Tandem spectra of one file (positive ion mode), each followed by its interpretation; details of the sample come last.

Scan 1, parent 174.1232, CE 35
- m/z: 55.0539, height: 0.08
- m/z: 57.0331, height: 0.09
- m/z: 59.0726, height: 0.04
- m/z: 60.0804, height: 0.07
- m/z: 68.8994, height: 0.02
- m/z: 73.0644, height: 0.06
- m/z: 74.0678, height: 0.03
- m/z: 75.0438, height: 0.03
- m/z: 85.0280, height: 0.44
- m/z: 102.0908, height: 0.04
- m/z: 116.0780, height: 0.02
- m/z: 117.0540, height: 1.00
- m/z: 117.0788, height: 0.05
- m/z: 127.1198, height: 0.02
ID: Composition C7H16N3O2+; not identified further. A better scan would help confirm this. Observed at 224 s.

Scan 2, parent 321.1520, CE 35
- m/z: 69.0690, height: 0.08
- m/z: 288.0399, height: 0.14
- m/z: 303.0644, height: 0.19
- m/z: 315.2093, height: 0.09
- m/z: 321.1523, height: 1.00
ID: Composition C13H22N4NaO4+; not identified further. This ion alone may not settle the call. Observed at 223 s.

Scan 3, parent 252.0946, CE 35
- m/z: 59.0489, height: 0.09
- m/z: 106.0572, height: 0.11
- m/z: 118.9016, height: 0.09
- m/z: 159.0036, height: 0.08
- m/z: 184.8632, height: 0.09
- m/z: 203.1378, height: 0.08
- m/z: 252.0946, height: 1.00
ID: Composition C9H15N3NaO4+; not identified further. This ion alone may not settle the call. Observed at 226 s.

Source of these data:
Organism or sample type: Homo sapiens
Mass spectrometer: Obitrap ID-X Tribrid
Decomposition stage: Skeletonised
Clinical group: deceased body donor
Time: 790 days post-mortem
Material: tibial bone
Method: HILIC, positive ESI, metabolomics
Project: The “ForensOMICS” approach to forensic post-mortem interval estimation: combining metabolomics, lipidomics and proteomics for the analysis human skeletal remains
